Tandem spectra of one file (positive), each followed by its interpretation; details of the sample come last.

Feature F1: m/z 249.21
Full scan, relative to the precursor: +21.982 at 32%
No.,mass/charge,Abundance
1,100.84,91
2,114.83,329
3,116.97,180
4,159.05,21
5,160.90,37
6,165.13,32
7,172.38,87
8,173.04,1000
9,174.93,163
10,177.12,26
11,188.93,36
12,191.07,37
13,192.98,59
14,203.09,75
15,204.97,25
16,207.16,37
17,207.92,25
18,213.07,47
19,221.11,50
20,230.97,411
Tentative composition C13H29O4+. The call may need more than this one scan. tR 61.9 min. Collision energy 35.

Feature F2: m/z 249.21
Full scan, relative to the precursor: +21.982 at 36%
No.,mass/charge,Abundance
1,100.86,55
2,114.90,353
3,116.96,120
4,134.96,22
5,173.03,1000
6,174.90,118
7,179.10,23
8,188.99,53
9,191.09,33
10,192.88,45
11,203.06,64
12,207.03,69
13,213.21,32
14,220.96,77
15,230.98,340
Tentative composition C13H29O4+. The call may need more than this one scan. tR 62.0 min. Collision energy 35.

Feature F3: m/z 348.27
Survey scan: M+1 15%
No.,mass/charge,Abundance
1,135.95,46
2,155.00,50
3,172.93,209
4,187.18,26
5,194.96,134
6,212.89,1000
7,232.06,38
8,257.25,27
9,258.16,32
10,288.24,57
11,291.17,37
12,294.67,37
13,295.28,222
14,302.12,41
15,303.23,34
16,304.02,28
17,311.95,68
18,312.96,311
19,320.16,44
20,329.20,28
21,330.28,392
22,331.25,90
Tentative composition C18H38NO5+. The call may need more than this one scan. tR 62.0 min. Collision energy 35.

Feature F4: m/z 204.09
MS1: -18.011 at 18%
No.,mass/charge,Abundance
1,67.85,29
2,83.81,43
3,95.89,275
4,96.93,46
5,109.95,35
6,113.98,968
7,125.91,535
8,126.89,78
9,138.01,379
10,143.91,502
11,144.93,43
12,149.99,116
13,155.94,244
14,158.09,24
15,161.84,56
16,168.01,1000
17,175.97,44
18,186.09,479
Tentative composition C8H14NO5+. The call may need more than this one scan. tR 62.1 min. Collision energy 35.

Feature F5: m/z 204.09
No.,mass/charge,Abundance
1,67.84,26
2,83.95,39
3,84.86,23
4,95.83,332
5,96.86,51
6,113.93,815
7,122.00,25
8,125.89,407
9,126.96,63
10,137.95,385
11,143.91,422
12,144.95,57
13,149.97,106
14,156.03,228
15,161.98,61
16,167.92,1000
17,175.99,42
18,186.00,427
Tentative composition C8H14NO5+. The call may need more than this one scan. tR 62.2 min. Collision energy 35.

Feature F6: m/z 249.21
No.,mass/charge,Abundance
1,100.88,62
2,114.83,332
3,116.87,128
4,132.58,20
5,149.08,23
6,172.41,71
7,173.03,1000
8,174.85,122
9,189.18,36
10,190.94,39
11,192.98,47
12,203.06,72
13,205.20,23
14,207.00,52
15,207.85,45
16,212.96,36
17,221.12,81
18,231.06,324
Tentative composition C13H29O4+. The call may need more than this one scan. tR 62.3 min. Collision energy 35.

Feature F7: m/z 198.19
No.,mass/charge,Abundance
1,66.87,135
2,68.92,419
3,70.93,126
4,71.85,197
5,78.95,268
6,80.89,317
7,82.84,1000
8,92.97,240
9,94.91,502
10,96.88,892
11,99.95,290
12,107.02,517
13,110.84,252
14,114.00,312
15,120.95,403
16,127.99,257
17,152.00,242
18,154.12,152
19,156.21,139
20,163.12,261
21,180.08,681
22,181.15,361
Tentative composition C12H24NO+. The call may need more than this one scan. tR 62.3 min. Collision energy 35.

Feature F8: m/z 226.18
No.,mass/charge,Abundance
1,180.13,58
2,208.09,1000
Tentative composition C13H24NO2+. The call may need more than this one scan. tR 62.5 min. Collision energy 35.

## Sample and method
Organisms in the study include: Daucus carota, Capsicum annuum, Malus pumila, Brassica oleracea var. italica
MS platform: LTQ-FT (Thermo Fisher Scientific)
Sample: tissue: peeled fruit; isolate: KDRI2022_SE62_KP010; organism: Citrus unshiu
Title: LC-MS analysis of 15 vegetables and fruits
